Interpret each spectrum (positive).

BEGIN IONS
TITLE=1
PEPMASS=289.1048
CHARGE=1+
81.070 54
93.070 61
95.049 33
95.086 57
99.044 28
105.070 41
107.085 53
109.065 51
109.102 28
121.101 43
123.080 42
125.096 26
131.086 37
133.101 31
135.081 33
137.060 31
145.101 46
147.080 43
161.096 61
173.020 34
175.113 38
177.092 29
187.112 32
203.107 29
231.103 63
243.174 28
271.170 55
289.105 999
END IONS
Tentative composition C14H18NaO5+. Observed at 3.6 min.
Peak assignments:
- 81.070 C6H9+
- 93.070 C7H9+ (C7H9NaO5 lost)
- 95.049 C6H7O+ (C8H11NaO4 lost)
- 95.086 C7H11+ (C7H7NaO5 lost)
- 99.044 C5H7O2+ (C9H11NaO3 lost)
- 105.070 C8H9+ (C6H9NaO5 lost)
- 107.085 C8H11+ (C6H7NaO5 lost)
- 109.065 C7H9O+ (C7H9NaO4 lost)
- 121.101 C9H13+ (C5H5NaO5 lost)
- 123.080 C8H11O+ (C6H7NaO4 lost)
- 125.096 C8H13O+ (C6H5NaO4 lost)
- 131.086 C10H11+ (C4H7NaO5 lost)
- 133.101 C10H13+ (C4H5NaO5 lost)
- 135.081 C9H11O+ (C5H7NaO4 lost)
- 137.060 C8H9O2+ (C6H9NaO3 lost)
- 145.101 C11H13+ (C3H5NaO5 lost)
- 147.080 C10H11O+ (C4H7NaO4 lost)
- 161.096 C11H13O+ (C3H5NaO4 lost)
- 173.020 C8H6NaO3+ (C6H12O2 lost)
- 175.113 C12H15O+ (C2H3NaO4 lost)
- 177.092 C11H13O2+ (C3H5NaO3 lost)
- 187.112 C13H15O+ (CH3NaO4 lost)
- 203.107 C13H15O2+ (CH3NaO3 lost)
- 231.103 C14H15O3+ (H3NaO2 lost)
- 289.105 C14H18NaO5+ (precursor)

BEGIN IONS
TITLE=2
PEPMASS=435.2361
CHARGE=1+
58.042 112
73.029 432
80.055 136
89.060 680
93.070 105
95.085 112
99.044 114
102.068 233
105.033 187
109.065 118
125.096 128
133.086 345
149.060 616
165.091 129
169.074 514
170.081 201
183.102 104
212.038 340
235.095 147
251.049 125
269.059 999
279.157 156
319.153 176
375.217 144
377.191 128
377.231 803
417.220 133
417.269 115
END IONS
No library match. Formula: undetermined. Low-mass fragments fit 170.081 C8H12NO3+, 133.086 C6H13O3+, 125.096 C8H13O+, 109.065 C7H9O+, 99.044 C5H7O2+, 95.085 C7H11+, 93.070 C7H9+, 89.060 C4H9O2+, 73.029 C3H5O2+. Possible markers: 133.086 (polyethylene glycol unit), 89.060 (polyethylene glycol unit). Observed at 3.6 min.

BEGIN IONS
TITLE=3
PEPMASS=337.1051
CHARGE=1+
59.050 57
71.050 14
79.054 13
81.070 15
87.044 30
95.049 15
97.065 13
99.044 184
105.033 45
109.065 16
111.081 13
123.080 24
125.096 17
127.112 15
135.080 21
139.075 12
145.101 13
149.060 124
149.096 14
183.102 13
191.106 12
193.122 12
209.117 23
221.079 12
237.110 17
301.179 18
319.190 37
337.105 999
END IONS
Tentative composition C15H22KO6+. This scan alone may not settle the call. Observed at 3.6 min.
Peak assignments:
- 59.050 C3H7O+
- 71.050 C4H7O+
- 79.054 C6H7+
- 81.070 C6H9+
- 87.044 C4H7O2+
- 95.049 C6H7O+
- 97.065 C6H9O+
- 99.044 C5H7O2+
- 105.033 C7H5O+
- 109.065 C7H9O+
- 111.081 C7H11O+
- 123.080 C8H11O+
- 125.096 C8H13O+
- 127.112 C8H15O+
- 135.080 C9H11O+
- 139.075 C8H11O2+ (C7H11KO4 lost)
- 145.101 C11H13+ (C4H9KO6 lost)
- 149.060 C9H9O2+ (C6H13KO4 lost)
- 149.096 C10H13O+ (C5H9KO5 lost)
- 183.102 C10H15O3+ (C5H7KO3 lost)
- 193.122 C12H17O2+ (C3H5KO4 lost)
- 209.117 C12H17O3+ (C3H5KO3 lost)
- 337.105 C15H22KO6+ (precursor)

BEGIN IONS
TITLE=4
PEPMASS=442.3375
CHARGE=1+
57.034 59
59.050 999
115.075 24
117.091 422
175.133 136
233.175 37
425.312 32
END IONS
[M+NH4]+ of C21H44O8, probably PPG (7), CC(O)COC(C)COC(C)COC(C)COC(C)COC(C)COC(C)CO. Observed at 3.7 min.
Peak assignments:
- 57.034 C3H5O+
- 59.050 C3H7O+
- 117.091 C6H13O2+
- 175.133 C9H19O3+
Possible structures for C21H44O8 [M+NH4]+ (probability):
- PPG (7), CC(O)COC(C)COC(C)COC(C)COC(C)COC(C)COC(C)CO, p=86%
- CC(O)COCC(C)OCC(C)OCC(C)OCC(C)OCC(C)OCC(C)O, p=3%
- other, p=11%

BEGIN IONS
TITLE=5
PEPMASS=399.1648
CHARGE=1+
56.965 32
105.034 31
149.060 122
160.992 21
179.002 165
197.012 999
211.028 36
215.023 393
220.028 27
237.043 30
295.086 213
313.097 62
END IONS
Ion formula C19H27O9+; adduct and structure open. This scan alone may not settle the call. Some main peaks are unassigned, so the spectrum may be mixed. Observed at 3.7 min.

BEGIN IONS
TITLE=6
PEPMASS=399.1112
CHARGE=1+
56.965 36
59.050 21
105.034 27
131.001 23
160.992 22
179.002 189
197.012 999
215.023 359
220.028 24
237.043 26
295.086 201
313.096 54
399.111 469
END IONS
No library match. Candidate ion formulas, none certain: C18H23O8S+ (82% of fragment height). Observed at 3.7 min.

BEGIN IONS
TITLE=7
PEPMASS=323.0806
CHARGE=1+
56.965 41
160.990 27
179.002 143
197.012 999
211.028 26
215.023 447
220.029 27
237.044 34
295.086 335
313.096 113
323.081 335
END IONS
Likely metal adduct ion. Observed at 3.7 min.

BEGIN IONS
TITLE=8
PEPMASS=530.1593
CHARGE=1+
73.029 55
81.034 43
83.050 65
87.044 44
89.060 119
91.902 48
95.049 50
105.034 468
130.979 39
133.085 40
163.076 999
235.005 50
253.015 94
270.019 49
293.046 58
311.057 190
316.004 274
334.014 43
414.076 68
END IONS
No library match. Candidate ion formulas, none certain: C25H28N3O8S+ (93% of fragment height). Low-mass fragments fit 89.060 C4H9O2+, 83.050 C5H7O+, 73.029 C3H5O2+. Observed at 3.7 min.

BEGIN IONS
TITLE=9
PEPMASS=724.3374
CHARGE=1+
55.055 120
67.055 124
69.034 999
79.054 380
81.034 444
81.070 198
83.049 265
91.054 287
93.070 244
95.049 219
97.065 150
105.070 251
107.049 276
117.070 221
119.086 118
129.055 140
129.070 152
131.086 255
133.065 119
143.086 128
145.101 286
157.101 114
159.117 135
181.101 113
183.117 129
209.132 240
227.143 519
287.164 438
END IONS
Tentative composition C32H54NO17+. Observed at 3.8 min.
Peak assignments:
- 55.055 C4H7+
- 67.055 C5H7+
- 69.034 C4H5O+
- 79.054 C6H7+
- 81.034 C5H5O+
- 81.070 C6H9+
- 83.049 C5H7O+
- 91.054 C7H7+
- 93.070 C7H9+
- 95.049 C6H7O+
- 97.065 C6H9O+
- 105.070 C8H9+
- 107.049 C7H7O+
- 117.070 C9H9+
- 119.086 C9H11+
- 129.055 C6H9O3+
- 129.070 C10H9+
- 131.086 C10H11+
- 133.065 C9H9O+
- 143.086 C11H11+
- 145.101 C11H13+
- 157.101 C12H13+
- 159.117 C12H15+
- 181.101 C14H13+
- 183.117 C14H15+
- 209.132 C16H17+
- 227.143 C16H19O+
- 287.164 C18H23O3+

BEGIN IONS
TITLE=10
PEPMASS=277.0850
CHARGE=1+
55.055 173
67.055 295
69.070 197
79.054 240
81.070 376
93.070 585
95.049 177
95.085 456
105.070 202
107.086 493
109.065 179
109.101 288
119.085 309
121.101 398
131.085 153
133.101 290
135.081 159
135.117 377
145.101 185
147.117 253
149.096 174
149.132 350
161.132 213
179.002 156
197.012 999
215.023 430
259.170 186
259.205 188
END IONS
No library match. Formula: undetermined. Low-mass fragments fit 149.096 C10H13O+, 135.117 C10H15+, 135.081 C9H11O+, 133.101 C10H13+, 131.085 C10H11+, 121.101 C9H13+, 119.085 C9H11+, 109.101 C8H13+, 109.065 C7H9O+, 107.086 C8H11+, 105.070 C8H9+, 95.085 C7H11+, 95.049 C6H7O+, 93.070 C7H9+, 81.070 C6H9+, 79.054 C6H7+, 69.070 C5H9+, 67.055 C5H7+, 55.055 C4H7+. Observed at 3.8 min.

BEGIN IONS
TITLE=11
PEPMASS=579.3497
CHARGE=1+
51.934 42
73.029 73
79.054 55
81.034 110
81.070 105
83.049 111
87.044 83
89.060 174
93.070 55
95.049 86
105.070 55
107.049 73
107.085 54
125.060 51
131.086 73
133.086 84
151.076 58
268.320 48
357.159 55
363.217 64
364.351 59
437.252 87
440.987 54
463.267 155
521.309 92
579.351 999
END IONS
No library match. Formula: undetermined. Low-mass fragments fit 151.076 C9H11O2+, 133.086 C6H13O3+, 131.086 C10H11+, 107.049 C7H7O+, 105.070 C8H9+, 95.049 C6H7O+, 93.070 C7H9+, 89.060 C4H9O2+, 87.044 C4H7O2+, 83.049 C5H7O+, 81.070 C6H9+, 81.034 C5H5O+, 79.054 C6H7+, 73.029 C3H5O2+. Possible markers: 133.086 (polyethylene glycol unit), 89.060 (polyethylene glycol unit). Observed at 3.8 min.

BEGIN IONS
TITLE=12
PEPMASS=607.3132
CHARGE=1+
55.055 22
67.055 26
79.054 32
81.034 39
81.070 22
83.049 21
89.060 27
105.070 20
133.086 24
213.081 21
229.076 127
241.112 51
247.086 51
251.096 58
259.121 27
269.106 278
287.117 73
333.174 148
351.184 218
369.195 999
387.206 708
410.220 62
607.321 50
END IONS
C33H43N4O7+; most likely C33H42N4O7 as [M+H]+. No structure assigned. Class: Tetrapyrroles and derivatives. This scan alone may not settle the call. Observed at 3.8 min.
Peak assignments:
- 229.076 C16H9N2+
- 247.086 C16H11N2O+
- 287.117 C19H15N2O+
- 369.195 C25H25N2O+
- 387.206 C25H27N2O2+

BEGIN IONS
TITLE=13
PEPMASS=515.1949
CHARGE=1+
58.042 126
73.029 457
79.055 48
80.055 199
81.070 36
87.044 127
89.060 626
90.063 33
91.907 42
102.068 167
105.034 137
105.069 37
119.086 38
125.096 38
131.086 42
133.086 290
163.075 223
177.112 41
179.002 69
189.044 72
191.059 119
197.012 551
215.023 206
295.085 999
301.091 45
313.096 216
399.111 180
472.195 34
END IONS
Likely metal adduct ion. Observed at 3.8 min.

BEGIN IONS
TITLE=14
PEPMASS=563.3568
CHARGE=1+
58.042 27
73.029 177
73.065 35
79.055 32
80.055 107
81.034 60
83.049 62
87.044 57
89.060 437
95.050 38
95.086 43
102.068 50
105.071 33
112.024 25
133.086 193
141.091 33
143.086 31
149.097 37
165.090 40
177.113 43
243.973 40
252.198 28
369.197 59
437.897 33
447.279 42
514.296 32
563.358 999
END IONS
Tentative composition C32H51O8+. The call may need more than this one scan. Observed at 3.8 min.
Peak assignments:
- 73.029 C3H5O2+
- 73.065 C4H9O+
- 79.055 C6H7+
- 81.034 C5H5O+
- 83.049 C5H7O+
- 87.044 C4H7O2+
- 95.050 C6H7O+
- 95.086 C7H11+
- 105.071 C8H9+
- 141.091 C8H13O2+
- 143.086 C11H11+
- 149.097 C10H13O+
- 165.090 C10H13O2+
- 563.358 C32H51O8+ (precursor)

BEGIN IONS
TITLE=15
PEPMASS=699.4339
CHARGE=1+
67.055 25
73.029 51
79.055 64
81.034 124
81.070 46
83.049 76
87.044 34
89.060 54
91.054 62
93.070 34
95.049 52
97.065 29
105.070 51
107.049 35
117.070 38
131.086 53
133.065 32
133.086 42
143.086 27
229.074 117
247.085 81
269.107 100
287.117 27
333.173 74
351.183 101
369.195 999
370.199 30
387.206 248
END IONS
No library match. Candidate ion formulas, none certain: C36H64N2O9P+ (100% of fragment height). Low-mass fragments fit 131.086 C10H11+, 105.070 C8H9+, 95.049 C6H7O+, 91.054 C7H7+, 89.060 C4H9O2+, 83.049 C5H7O+, 81.034 C5H5O+, 79.055 C6H7+, 73.029 C3H5O2+. Observed at 3.9 min.

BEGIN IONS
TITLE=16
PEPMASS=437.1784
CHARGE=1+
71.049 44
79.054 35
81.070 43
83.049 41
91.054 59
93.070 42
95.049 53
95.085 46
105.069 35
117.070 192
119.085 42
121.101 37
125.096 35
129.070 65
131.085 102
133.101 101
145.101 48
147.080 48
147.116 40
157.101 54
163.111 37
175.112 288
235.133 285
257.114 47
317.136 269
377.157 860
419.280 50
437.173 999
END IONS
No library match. Candidate ion formulas, none certain: C20H30NaO9+ (80% of fragment height). Losses from the precursor: C2H4O2 to 377.157. Low-mass fragments fit 157.101 C12H13+, 129.070 C10H9+, 117.070 C9H9+, 95.085 C7H11+, 95.049 C6H7O+, 91.054 C7H7+, 71.049 C4H7O+. Observed at 3.9 min.

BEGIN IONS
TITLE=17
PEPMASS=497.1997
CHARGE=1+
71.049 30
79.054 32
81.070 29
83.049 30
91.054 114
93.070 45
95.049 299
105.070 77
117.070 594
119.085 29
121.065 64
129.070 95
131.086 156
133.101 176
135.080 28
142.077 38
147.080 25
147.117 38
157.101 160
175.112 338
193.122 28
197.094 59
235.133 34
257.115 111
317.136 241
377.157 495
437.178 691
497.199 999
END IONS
C22H34NaO11+; most likely C22H34O11 as [M+Na]+. No structure assigned. Observed at 3.9 min.
Peak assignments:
- 71.049 C4H7O+
- 79.054 C6H7+
- 81.070 C6H9+
- 83.049 C5H7O+
- 91.054 C7H7+
- 93.070 C7H9+
- 95.049 C6H7O+
- 105.070 C8H9+
- 117.070 C9H9+
- 119.085 C9H11+
- 121.065 C8H9O+
- 129.070 C10H9+
- 131.086 C10H11+
- 133.101 C10H13+
- 135.080 C9H11O+
- 147.117 C11H15+
- 157.101 C12H13+
- 175.112 C12H15O+
- 197.094 C12H14NaO+
- 235.133 C14H19O3+
- 257.115 C14H18NaO3+
- 317.136 C16H22NaO5+ (C6H12O6 lost)
- 377.157 C18H26NaO7+ (C4H8O4 lost)
- 437.178 C20H30NaO9+ (C2H4O2 lost)
- 497.199 C22H34NaO11+ (precursor)

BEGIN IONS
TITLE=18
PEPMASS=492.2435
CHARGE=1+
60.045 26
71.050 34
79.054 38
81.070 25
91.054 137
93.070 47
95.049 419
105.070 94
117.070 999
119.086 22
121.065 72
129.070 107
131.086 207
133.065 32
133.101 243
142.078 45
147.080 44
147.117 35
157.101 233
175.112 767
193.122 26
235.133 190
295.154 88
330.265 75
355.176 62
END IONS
C22H38NO11+; most likely C22H34O11 as [M+NH4]+. No structure assigned. Observed at 3.9 min.
Peak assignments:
- 91.054 C7H7+
- 93.070 C7H9+
- 95.049 C6H7O+
- 105.070 C8H9+
- 117.070 C9H9+
- 121.065 C8H9O+
- 129.070 C10H9+
- 131.086 C10H11+
- 133.101 C10H13+
- 147.080 C10H11O+
- 157.101 C12H13+
- 175.112 C12H15O+
- 235.133 C14H19O3+
- 295.154 C16H23O5+ (C6H15NO6 lost)
- 330.265 C18H36NO4+ (C4H2O7 lost)
- 355.176 C18H27O7+ (C4H11NO4 lost)

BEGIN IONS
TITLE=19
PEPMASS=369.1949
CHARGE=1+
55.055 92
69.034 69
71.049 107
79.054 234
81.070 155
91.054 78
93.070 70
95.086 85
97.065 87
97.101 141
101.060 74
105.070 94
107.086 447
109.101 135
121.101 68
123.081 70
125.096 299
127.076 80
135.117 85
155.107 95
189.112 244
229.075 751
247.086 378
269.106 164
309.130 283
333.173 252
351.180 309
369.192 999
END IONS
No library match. Formula: undetermined. Losses from the precursor: 2 H2O to 333.173. Low-mass fragments fit 155.107 C9H15O2+, 135.117 C10H15+, 127.076 C7H11O2+, 125.096 C8H13O+, 123.081 C8H11O+, 121.101 C9H13+, 109.101 C8H13+, 107.086 C8H11+, 105.070 C8H9+, 101.060 C5H9O2+, 97.101 C7H13+, 97.065 C6H9O+, 95.086 C7H11+, 93.070 C7H9+, 91.054 C7H7+, 81.070 C6H9+, 79.054 C6H7+, 71.049 C4H7O+, 69.034 C4H5O+. Observed at 3.9 min.

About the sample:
Species: Homo sapiens
Mass spectrometer: Q Exactive
Material: saliva swab
Clinical group: Staphylococcus aureus device infection
Extract: methanol-water (4:1)
Time: day 12
Treatment: bacteriophage therapy with antibiotics
Method: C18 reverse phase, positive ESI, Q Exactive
Dataset: Bacteriophage
Keywords: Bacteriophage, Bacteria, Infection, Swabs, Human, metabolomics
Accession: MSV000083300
